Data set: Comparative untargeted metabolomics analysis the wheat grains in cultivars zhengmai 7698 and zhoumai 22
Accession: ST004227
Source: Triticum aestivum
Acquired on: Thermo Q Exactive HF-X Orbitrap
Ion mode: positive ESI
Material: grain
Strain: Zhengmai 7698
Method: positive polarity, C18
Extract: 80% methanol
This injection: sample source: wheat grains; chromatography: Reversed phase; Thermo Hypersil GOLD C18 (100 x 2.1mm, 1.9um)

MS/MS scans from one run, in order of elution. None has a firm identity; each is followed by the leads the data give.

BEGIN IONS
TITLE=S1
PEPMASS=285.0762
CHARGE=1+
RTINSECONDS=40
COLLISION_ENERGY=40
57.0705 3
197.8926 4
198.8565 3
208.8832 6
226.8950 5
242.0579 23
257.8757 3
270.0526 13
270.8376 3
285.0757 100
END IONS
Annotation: Tentatively Genkwanin, COc1cc(O)c2c(=O)cc(-c3ccc(O)cc3)oc2c1 or a related isomer (C16H12O5, [M+H]+). The spectrum may be mixed.

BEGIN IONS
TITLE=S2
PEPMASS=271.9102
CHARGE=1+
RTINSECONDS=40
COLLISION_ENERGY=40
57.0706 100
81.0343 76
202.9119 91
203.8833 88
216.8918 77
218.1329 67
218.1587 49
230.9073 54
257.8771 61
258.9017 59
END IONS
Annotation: Likely inorganic or metal-containing ion. The spectrum may be mixed.

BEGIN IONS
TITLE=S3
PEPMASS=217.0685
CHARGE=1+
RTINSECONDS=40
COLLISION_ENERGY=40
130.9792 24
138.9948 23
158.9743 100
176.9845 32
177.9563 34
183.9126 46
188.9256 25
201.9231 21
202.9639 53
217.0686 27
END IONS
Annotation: Likely inorganic or metal-containing ion. The spectrum may be mixed.

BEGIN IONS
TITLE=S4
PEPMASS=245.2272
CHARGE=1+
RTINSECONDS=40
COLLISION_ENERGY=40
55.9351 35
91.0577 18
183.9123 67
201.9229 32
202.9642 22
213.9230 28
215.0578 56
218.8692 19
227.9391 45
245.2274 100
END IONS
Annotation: Unknown. The spectrum may be mixed.

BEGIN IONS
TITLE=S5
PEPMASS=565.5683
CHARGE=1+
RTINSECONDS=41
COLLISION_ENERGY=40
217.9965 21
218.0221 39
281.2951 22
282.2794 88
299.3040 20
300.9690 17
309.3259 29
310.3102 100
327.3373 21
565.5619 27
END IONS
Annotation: Tentatively N-[2-(hexadecanoylamino)ethyl]octadecanamide, CCCCCCCCCCCCCCCCCC(=O)NCCNC(=O)CCCCCCCCCCCCCCC or a related isomer (C36H72N2O2, [M+H]+).
Peaks:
  m/z 281.2951 C18H37N2+
  m/z 282.2794 C18H36NO+
  m/z 309.3259 C20H41N2+
  m/z 310.3102 C20H40NO+
  m/z 327.3373 C20H43N2O+
  m/z 565.5619 precursor
Chance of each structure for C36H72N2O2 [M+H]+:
  N-[2-(hexadecanoylamino)ethyl]octadecanamide, CCCCCCCCCCCCCCCCCC(=O)NCCNC(=O)CCCCCCCCCCCCCCC (0.41)
  something else (0.59)

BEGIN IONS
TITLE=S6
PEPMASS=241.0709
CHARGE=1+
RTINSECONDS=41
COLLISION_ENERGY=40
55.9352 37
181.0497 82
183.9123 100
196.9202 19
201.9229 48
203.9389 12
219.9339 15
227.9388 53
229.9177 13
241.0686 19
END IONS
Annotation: Likely inorganic or metal-containing ion. The spectrum may be mixed.

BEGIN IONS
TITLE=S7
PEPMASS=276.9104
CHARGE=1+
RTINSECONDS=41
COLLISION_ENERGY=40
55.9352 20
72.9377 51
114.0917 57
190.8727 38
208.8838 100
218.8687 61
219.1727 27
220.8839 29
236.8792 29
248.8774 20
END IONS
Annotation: Likely inorganic or metal-containing ion. The spectrum may be mixed.

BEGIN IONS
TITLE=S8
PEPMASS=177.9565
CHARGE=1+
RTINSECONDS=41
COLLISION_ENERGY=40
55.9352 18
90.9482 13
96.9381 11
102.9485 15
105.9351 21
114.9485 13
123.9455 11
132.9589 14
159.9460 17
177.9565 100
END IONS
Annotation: Likely inorganic or metal-containing ion.

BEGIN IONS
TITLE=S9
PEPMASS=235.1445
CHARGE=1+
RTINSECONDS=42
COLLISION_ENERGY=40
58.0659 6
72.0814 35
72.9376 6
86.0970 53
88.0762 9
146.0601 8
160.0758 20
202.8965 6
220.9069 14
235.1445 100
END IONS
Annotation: Tentatively CC(O)CNCCc1c[nH]c2ccc(O)cc12 or a related isomer (C13H18N2O2, [M+H]+). The call may need more than this one scan. The spectrum may be mixed.
Peaks:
  m/z 58.0659 C3H8N+ loss of C10H11NO2
  m/z 72.0814 C4H10N+ loss of C9H9NO2
  m/z 86.0970 C5H12N+ loss of C8H7NO2
  m/z 88.0762 C4H10NO+ loss of C9H9NO
  m/z 146.0601 C9H8NO+ loss of C4H11NO
  m/z 160.0758 C10H10NO+ loss of C3H9NO
  m/z 235.1445 precursor
Chance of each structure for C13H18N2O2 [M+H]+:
  CC(O)CNCCc1c[nH]c2ccc(O)cc12 (0.38)
  CC(CO)NCCc1c[nH]c2ccc(O)cc12 (0.03)
  something else (0.59)

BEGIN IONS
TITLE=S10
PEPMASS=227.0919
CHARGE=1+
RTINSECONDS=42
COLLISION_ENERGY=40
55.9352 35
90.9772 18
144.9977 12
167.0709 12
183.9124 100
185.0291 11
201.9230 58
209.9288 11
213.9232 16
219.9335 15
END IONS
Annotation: Tentative composition C11H15O5+. The call may need more than this one scan. Some main peaks are unassigned, so the spectrum may be mixed. The spectrum may be mixed.

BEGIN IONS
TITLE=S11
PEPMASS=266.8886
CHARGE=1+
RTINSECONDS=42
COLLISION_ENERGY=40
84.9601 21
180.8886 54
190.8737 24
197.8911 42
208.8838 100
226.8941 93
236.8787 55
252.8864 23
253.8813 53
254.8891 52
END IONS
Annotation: Likely inorganic or metal-containing ion. The spectrum may be mixed.

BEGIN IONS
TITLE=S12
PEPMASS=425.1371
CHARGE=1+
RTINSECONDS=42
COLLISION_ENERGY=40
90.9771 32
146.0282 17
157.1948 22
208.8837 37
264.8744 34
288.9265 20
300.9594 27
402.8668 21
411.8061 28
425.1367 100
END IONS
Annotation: Tentative composition C22H26KO6+. Another ion of the same compound would help confirm this. Some main peaks are unassigned, so the spectrum may be mixed.

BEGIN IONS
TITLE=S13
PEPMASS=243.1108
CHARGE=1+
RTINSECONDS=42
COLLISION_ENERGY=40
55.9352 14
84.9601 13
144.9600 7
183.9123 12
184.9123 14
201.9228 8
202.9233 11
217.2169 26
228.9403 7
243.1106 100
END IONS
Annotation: Composition C12H16N2NaO2+; not identified further. Another ion of the same compound would help confirm this.

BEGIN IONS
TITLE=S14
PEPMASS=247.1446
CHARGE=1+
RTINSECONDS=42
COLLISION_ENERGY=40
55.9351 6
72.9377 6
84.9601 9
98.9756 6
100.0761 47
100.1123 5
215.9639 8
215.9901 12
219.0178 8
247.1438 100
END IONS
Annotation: Tentative composition C14H19N2O2+. A better scan would help confirm this. The spectrum may be mixed.

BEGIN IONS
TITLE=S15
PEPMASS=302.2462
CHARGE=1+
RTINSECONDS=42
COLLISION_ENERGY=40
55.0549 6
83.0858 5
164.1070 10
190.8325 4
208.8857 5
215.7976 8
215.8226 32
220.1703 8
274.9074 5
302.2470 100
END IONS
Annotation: Fragments with one fitting formula: 83.0858 C6H11+, 55.0549 C4H7+.

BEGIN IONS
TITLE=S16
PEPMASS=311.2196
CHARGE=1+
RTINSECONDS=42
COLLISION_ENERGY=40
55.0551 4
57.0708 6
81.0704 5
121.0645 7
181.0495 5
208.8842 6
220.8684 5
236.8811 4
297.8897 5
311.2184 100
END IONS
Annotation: Composition C16H32NaO4+; not identified further. Another ion of the same compound would help confirm this.

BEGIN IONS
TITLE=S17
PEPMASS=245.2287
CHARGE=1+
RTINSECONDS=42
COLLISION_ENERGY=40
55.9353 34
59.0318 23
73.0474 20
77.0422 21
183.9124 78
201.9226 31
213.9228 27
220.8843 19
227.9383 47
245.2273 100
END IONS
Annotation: No annotation. The spectrum may be mixed.

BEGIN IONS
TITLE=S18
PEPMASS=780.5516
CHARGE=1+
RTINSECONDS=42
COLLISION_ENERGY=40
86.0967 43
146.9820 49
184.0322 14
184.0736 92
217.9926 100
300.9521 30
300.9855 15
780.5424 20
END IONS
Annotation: Composition C42H80NNaO8P+; not identified further. Another ion of the same compound would help confirm this.
Peaks:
  m/z 86.0967 C5H12N+
  m/z 146.9820 C2H5NaO4P+

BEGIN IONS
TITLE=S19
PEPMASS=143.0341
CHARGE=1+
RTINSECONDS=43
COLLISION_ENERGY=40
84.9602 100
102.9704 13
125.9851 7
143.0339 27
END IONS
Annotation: Tentative composition C6H7O4+. Some main peaks are unassigned, so the spectrum may be mixed.

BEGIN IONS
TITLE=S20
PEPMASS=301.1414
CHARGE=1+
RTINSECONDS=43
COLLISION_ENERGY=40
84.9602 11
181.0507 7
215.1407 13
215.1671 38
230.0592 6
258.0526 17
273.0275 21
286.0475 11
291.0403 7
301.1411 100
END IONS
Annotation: Composition C16H22NaO4+; not identified further. Another ion of the same compound would help confirm this.

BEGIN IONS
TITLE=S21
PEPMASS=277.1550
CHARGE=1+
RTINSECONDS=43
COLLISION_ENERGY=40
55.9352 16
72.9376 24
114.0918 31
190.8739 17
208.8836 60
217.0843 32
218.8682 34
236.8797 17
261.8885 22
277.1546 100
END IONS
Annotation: Fragments with one fitting formula: 114.0918 C6H12NO+. The spectrum may be mixed.

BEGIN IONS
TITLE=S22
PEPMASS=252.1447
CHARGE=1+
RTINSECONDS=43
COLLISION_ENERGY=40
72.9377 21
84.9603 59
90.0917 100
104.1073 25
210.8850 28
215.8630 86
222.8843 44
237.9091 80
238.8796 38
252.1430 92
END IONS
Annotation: Losses from the precursor: C6H10O5 to 90.0917. Fragments with one fitting formula: 104.1073 C5H14NO+, 90.0917 C4H12NO+. Often a marker: 104.1073 (choline); isomers are possible.

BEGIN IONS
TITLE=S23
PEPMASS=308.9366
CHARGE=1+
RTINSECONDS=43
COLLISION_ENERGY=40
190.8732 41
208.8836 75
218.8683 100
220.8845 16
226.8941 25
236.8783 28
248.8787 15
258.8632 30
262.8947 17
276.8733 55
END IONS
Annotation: Likely inorganic or metal-containing ion. The spectrum may be mixed.

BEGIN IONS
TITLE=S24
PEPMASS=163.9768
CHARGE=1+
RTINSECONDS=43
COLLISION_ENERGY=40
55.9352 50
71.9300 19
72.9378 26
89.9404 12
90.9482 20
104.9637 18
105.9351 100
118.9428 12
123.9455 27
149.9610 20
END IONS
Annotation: Likely inorganic or metal-containing ion.

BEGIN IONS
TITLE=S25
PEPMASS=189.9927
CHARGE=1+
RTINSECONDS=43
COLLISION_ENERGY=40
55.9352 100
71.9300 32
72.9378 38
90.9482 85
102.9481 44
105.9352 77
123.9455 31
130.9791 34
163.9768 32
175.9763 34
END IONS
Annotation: Likely inorganic or metal-containing ion.

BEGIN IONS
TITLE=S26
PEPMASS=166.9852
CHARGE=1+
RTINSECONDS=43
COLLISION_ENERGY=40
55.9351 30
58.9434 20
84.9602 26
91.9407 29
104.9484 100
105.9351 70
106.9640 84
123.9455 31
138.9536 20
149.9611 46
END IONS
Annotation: Likely inorganic or metal-containing ion.

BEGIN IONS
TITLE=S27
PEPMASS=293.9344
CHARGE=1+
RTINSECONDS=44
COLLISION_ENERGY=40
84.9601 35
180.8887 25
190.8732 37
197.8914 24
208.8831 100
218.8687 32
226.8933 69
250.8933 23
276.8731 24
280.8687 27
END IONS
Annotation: Likely inorganic or metal-containing ion. The spectrum may be mixed.

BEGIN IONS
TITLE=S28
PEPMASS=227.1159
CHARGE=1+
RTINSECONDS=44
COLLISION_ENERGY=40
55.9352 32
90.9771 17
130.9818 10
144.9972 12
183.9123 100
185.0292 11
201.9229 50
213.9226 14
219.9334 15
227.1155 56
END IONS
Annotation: Composition C12H16N2NaO+; not identified further. Another ion of the same compound would help confirm this. Some main peaks are unassigned, so the spectrum may be mixed. The spectrum may be mixed.

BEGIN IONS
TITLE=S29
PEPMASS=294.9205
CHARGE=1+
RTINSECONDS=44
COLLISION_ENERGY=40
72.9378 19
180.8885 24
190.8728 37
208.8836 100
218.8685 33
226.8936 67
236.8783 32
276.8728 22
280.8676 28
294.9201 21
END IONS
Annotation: Likely inorganic or metal-containing ion. The spectrum may be mixed.

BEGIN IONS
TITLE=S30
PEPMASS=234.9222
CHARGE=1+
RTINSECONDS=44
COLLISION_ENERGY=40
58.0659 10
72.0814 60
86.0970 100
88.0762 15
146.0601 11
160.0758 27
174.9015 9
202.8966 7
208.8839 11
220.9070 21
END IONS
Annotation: Likely inorganic or metal-containing ion. A better scan would help confirm this. The spectrum may be mixed.

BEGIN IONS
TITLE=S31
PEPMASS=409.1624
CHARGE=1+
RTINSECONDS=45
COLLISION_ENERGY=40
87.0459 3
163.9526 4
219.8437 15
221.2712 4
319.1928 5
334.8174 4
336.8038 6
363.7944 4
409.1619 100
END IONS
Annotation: Tentative composition C22H26NaO6+. A better scan would help confirm this.

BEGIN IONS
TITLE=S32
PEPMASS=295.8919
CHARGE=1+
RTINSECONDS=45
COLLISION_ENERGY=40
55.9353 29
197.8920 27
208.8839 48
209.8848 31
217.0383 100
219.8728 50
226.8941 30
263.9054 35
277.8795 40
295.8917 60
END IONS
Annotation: Likely inorganic or metal-containing ion. The spectrum may be mixed.

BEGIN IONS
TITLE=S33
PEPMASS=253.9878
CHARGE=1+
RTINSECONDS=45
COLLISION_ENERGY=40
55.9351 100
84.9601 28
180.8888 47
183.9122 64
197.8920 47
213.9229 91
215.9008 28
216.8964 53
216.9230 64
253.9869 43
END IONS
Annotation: Likely inorganic or metal-containing ion. The spectrum may be mixed.

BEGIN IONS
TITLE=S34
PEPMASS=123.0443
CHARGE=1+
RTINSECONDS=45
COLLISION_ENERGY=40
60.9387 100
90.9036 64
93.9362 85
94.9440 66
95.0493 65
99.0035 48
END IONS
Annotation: Composition C7H7O2+; not identified further. May be an in-source fragment. Some main peaks are unassigned, so the spectrum may be mixed.
